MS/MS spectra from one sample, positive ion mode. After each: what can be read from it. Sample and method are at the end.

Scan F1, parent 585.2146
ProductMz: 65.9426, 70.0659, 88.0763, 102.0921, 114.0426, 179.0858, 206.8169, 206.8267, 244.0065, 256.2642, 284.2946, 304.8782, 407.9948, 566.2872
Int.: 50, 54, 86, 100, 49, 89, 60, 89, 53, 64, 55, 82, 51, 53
Tentative composition C35H34KN2O4+. This ion alone may not settle the call. Much of the strong signal is not assigned to this ion. RT 725 s. Collision energy 55.

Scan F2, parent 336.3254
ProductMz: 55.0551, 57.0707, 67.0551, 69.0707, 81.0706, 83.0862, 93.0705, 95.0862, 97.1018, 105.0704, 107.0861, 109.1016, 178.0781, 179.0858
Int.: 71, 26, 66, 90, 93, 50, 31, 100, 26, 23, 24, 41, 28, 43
Tentatively the lipid FA 22:2 amide (C22H41NO, [M+H]+). RT 725 s. Collision energy 55.
Peaks: m/z 55.0551 C4H7+; m/z 57.0707 C4H9+; m/z 67.0551 C5H7+; m/z 69.0707 C5H9+; m/z 81.0706 C6H9+; m/z 83.0862 C6H11+; m/z 93.0705 C7H9+; m/z 95.0862 C7H11+; m/z 97.1018 C7H13+; m/z 105.0704 C8H9+; m/z 107.0861 C8H11+; m/z 109.1016 C8H13+

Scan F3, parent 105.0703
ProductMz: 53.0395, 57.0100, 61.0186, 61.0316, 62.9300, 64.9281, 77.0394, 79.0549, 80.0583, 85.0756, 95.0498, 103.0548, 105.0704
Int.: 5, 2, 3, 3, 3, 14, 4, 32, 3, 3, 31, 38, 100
Composition C8H9+; not identified further. May be an in-source fragment. RT 726 s. Collision energy 55.

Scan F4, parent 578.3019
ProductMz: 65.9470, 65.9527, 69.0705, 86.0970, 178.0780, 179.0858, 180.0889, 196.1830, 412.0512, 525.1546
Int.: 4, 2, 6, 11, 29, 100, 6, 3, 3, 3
By mass alone: 86.0970 C5H12N+, 69.0705 C5H9+. No confident formula. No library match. RT 727 s. Collision energy 55.

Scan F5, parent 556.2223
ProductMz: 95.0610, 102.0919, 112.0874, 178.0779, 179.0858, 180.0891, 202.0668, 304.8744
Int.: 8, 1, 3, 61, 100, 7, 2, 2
By mass alone: 95.0610 C5H7N2+. Ranked ion formulas (unconfirmed): C27H34N5O6S+ 0.09. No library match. RT 727 s. Collision energy 55.

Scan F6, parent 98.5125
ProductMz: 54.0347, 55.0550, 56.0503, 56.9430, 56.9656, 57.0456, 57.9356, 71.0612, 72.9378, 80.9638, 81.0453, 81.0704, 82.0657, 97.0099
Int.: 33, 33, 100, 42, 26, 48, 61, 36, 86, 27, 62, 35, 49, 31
No confident formula. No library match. RT 728 s. Collision energy 55.

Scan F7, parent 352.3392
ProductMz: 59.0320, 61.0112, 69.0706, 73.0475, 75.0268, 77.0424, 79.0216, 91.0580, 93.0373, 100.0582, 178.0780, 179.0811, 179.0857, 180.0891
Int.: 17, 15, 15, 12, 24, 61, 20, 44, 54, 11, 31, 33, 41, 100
No confident formula. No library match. The spectrum may be mixed. RT 729 s. Collision energy 55.

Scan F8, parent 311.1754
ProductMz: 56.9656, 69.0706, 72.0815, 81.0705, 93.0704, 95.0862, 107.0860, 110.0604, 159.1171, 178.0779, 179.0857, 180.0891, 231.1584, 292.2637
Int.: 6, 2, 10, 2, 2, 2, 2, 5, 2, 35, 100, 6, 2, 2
Tentatively NCCCCNC(=O)OCC1c2ccccc2-c2ccccc21 or a related isomer (C19H22N2O2, [M+H]+). Likely class: Fluorenes. RT 729 s. Collision energy 55.
Possible structures for C19H22N2O2 [M+H]+ (probability): NCCCCNC(=O)OCC1c2ccccc2-c2ccccc21 (0.45); something else (0.55)
Peaks: m/z 72.0815 C4H10N+; m/z 110.0604 C6H8NO+; m/z 178.0779 C14H10+•; m/z 179.0857 C14H11+

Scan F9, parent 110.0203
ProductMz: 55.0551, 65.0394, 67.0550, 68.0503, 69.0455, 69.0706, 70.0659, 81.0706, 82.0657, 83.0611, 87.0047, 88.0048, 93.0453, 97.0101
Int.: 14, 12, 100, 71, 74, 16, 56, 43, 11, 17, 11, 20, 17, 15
No confident formula. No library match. The spectrum may be mixed. RT 730 s. Collision energy 55.

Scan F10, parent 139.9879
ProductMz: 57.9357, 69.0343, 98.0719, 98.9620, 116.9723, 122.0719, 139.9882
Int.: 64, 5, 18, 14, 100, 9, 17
Reads as inorganic or metal-containing ion. RT 730 s. Collision energy 55.

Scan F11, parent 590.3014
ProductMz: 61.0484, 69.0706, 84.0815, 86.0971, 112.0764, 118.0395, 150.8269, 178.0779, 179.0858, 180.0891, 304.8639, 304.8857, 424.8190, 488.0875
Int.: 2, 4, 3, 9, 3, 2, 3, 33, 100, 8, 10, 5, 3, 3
Tentative composition C37H40N3O4+. RT 730 s. Collision energy 55.
Possible structures for C37H39N3O4 [M+H]+ (probability): CN(CCCNC(=O)OCC1c2ccccc2-c2ccccc21)CCCNC(=O)OCC1c2ccccc2-c2ccccc21 (in silico) (0.09); O=C(NCCCCNCCCNC(=O)OCC1c2ccccc2-c2ccccc21)OCC1c2ccccc2-c2ccccc21 (in silico) (0.05); NCCCNCCCCN(C(=O)OCC1c2ccccc2-c2ccccc21)C(=O)OCC1c2ccccc2-c2ccccc21 (0.03); something else (0.83)
Peaks: m/z 86.0971 C5H12N+; m/z 178.0779 C14H10+•; m/z 179.0858 C14H11+

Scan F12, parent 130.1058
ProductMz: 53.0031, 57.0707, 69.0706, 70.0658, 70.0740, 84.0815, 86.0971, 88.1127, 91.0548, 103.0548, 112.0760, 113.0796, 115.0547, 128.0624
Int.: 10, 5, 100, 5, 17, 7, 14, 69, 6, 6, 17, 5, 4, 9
Composition C6H13N2O+; not identified further. What was isolated is the M+1 isotope of that ion. The spectrum may be mixed. RT 731 s. Collision energy 55.

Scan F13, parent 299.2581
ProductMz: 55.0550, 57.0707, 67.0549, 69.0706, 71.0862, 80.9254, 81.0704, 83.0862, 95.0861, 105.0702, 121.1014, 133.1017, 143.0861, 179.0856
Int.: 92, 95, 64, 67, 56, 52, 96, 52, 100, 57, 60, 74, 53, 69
Likely formula C18H34O3 ([M+H]+, ion C18H35O3+). RT 731 s. Collision energy 55.
Peaks: m/z 55.0550 C4H7+; m/z 57.0707 C4H9+; m/z 67.0549 C5H7+; m/z 69.0706 C5H9+; m/z 71.0862 C5H11+; m/z 81.0704 C6H9+; m/z 83.0862 C6H11+; m/z 95.0861 C7H11+; m/z 105.0702 C8H9+; m/z 121.1014 C9H13+; m/z 133.1017 C10H13+

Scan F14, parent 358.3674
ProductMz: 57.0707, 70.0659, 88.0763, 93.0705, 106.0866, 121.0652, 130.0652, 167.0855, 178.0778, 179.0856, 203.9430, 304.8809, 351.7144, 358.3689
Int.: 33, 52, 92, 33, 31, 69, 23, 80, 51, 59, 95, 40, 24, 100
By mass alone: 130.0652 C9H8N+, 121.0652 C8H9O+, 106.0866 C4H12NO2+, 93.0705 C7H9+, 88.0763 C4H10NO+. Possible markers: 130.0652 (indole methylene). No confident formula. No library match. RT 731 s. Collision energy 55.

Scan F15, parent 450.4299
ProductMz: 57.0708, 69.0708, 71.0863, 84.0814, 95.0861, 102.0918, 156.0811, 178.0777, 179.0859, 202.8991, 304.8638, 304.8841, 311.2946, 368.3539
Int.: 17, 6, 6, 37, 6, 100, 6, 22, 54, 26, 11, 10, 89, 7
By mass alone: 156.0811 C11H10N+, 102.0918 C5H12NO+, 95.0861 C7H11+, 84.0814 C5H10N+. Possible markers: 84.0814 (lysine or pipecolate immonium). No confident formula. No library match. RT 732 s. Collision energy 55.

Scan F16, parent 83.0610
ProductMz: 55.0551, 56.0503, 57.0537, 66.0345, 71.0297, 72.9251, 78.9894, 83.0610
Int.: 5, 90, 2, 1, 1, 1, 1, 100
Likely formula C4H6N2 ([M+H]+, ion C4H7N2+). RT 733 s. Collision energy 55.
Possible structures for C4H6N2 [M+H]+ (probability): Fomepizole, Cc1cn[nH]c1 (0.29); 4-methylimidazole, Cc1cnc[nH]1 (0.08); 1-Methylimidazole, Cn1ccnc1 (0.08); 2-Methylimidazole, Cc1ncc[nH]1 (0.04); something else (0.51)
Peaks: m/z 56.0503 C3H6N+ loss of HCN; m/z 83.0610 precursor

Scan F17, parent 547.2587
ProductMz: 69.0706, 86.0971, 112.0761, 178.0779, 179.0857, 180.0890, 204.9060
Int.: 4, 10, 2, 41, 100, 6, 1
Tentative composition C35H35N2O4+. RT 733 s. Collision energy 55.
Peaks: m/z 69.0706 C5H9+; m/z 86.0971 C5H12N+; m/z 178.0779 C14H10+•; m/z 179.0857 C14H11+

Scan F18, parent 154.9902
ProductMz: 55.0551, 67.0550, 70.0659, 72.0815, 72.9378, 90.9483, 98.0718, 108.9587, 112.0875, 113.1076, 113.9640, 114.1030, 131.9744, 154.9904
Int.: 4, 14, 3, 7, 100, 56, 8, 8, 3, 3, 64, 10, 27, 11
Likely iron adduct ion: FeC4H7N2O+. RT 734 s. Collision energy 55.

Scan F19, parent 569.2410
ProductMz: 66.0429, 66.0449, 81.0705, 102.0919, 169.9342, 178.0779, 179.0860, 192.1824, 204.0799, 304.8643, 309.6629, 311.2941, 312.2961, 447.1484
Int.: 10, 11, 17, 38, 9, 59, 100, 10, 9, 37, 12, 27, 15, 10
Likely formula C35H34N2O4 ([M+Na]+, ion C35H34N2NaO4+). This ion alone may not settle the call. RT 735 s. Collision energy 55.
Peaks: m/z 81.0705 C6H9+; m/z 102.0919 C5H12NO+; m/z 178.0779 C14H10+•; m/z 179.0860 C14H11+; m/z 204.0799 C13H11NNa+

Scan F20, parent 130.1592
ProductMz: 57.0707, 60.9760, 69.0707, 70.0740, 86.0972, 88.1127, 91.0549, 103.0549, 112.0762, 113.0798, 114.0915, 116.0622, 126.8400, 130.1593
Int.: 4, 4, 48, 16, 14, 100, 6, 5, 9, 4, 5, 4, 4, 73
Tentative composition C8H20N+. This spectrum alone may not be enough to confirm it. RT 736 s. Collision energy 55.
Peaks: m/z 57.0707 C4H9+ loss of C4H11N; m/z 69.0707 C5H9+ loss of C3H11N; m/z 86.0972 C5H12N+ loss of C3H8; m/z 88.1127 C5H14N+ loss of C3H6; m/z 130.1593 precursor

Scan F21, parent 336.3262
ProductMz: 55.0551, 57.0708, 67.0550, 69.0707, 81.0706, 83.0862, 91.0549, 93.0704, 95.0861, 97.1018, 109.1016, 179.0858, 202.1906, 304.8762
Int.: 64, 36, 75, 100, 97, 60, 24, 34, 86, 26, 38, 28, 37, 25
Tentatively the lipid FA 22:2 amide (C22H41NO, [M+H]+). RT 736 s. Collision energy 55.
Peaks: m/z 55.0551 C4H7+; m/z 57.0708 C4H9+; m/z 67.0550 C5H7+; m/z 69.0707 C5H9+; m/z 81.0706 C6H9+; m/z 83.0862 C6H11+; m/z 91.0549 C7H7+; m/z 93.0704 C7H9+; m/z 95.0861 C7H11+; m/z 97.1018 C7H13+; m/z 109.1016 C8H13+

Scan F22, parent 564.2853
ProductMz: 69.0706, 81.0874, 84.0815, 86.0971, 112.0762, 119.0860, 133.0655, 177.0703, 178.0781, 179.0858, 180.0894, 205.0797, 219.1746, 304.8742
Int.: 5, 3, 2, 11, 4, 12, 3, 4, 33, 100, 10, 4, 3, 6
Tentative composition C35H38N3O4+. This ion alone may not settle the call. RT 736 s. Collision energy 55.
Peaks: m/z 69.0706 C5H9+; m/z 86.0971 C5H12N+; m/z 112.0762 C6H10NO+; m/z 119.0860 C9H11+; m/z 177.0703 C14H9+; m/z 178.0781 C14H10+•; m/z 179.0858 C14H11+

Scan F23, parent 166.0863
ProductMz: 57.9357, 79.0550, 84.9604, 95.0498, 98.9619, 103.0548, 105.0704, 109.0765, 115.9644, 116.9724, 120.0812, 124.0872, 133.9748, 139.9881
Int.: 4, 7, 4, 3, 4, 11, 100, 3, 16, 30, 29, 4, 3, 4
Likely formula C9H11NO2 ([M+H]+, ion C9H12NO2+). RT 737 s. Collision energy 55.
Peaks: m/z 79.0550 C6H7+ loss of C3H5NO2; m/z 103.0548 C8H7+ loss of CH5NO2; m/z 105.0704 C8H9+ loss of CH3NO2; m/z 120.0812 C8H10N+ loss of CH2O2

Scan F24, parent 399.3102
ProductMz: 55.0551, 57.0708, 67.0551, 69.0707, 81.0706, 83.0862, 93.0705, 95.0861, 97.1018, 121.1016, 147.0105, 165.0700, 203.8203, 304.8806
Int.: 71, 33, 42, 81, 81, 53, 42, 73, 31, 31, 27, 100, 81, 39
Composition C23H43O5+; not identified further. Likely class: Glycerolipids. RT 738 s. Collision energy 55.
Peaks: m/z 55.0551 C4H7+; m/z 57.0708 C4H9+; m/z 67.0551 C5H7+; m/z 69.0707 C5H9+; m/z 81.0706 C6H9+; m/z 83.0862 C6H11+; m/z 93.0705 C7H9+; m/z 95.0861 C7H11+; m/z 97.1018 C7H13+; m/z 121.1016 C9H13+

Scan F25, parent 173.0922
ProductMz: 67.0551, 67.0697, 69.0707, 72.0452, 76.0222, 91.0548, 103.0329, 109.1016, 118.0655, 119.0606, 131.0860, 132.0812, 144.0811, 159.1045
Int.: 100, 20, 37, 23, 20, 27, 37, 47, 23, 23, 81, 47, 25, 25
Mass differences fit 3 H2O to 119.0606. By mass alone: 109.1016 C8H13+. No confident formula. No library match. RT 738 s. Collision energy 55.

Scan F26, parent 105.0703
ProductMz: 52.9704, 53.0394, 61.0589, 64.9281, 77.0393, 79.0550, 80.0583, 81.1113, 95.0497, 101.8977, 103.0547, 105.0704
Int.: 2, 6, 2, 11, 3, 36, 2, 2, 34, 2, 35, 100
By mass alone: 103.0547 C8H7+, 79.0550 C6H7+, 77.0393 C6H5+. No confident formula. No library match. RT 739 s. Collision energy 55.

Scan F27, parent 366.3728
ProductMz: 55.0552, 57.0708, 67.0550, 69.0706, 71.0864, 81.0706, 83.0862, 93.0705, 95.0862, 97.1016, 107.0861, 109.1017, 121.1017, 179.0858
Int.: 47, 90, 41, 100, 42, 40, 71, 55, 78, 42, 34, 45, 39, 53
Likely formula C24H47NO ([M+H]+, ion C24H48NO+). Likely class: Fatty Acyls. RT 740 s. Collision energy 55.
Peaks: m/z 55.0552 C4H7+; m/z 57.0708 C4H9+; m/z 67.0550 C5H7+; m/z 69.0706 C5H9+; m/z 71.0864 C5H11+; m/z 81.0706 C6H9+; m/z 83.0862 C6H11+; m/z 93.0705 C7H9+; m/z 95.0862 C7H11+; m/z 97.1016 C7H13+; m/z 107.0861 C8H11+; m/z 109.1017 C8H13+; m/z 121.1017 C9H13+

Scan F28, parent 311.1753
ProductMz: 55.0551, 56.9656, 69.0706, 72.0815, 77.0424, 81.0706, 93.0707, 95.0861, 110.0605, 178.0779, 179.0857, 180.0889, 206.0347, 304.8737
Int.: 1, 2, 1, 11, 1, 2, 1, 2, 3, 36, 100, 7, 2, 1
Tentatively NCCCCNC(=O)OCC1c2ccccc2-c2ccccc21 or a related isomer (C19H22N2O2, [M+H]+). RT 740 s. Collision energy 55.
Possible structures for C19H22N2O2 [M+H]+ (probability): NCCCCNC(=O)OCC1c2ccccc2-c2ccccc21 (0.46); something else (0.54)
Peaks: m/z 72.0815 C4H10N+; m/z 178.0779 C14H10+•; m/z 179.0857 C14H11+

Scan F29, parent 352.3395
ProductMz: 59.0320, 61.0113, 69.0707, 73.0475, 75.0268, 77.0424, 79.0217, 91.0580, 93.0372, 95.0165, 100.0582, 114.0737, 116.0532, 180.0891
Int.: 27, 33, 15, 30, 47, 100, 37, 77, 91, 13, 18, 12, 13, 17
No confident formula. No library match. RT 740 s. Collision energy 55.

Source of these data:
Sample origin: Bacteroides thetaiotaomicron
Instrument: Thermo Q-Exactive HF
Preparation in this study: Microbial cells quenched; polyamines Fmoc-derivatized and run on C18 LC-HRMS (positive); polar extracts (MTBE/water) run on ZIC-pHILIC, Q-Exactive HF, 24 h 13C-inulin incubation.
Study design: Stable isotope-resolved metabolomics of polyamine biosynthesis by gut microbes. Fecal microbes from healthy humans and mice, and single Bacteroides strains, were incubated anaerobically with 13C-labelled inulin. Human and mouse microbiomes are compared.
Material: microbial cells
Method: Fmoc-derivatization-LC-HRMS
Strain: ATCC 29148
Treatment: 13C-labelled inulin tracer
Time: 24 h
Data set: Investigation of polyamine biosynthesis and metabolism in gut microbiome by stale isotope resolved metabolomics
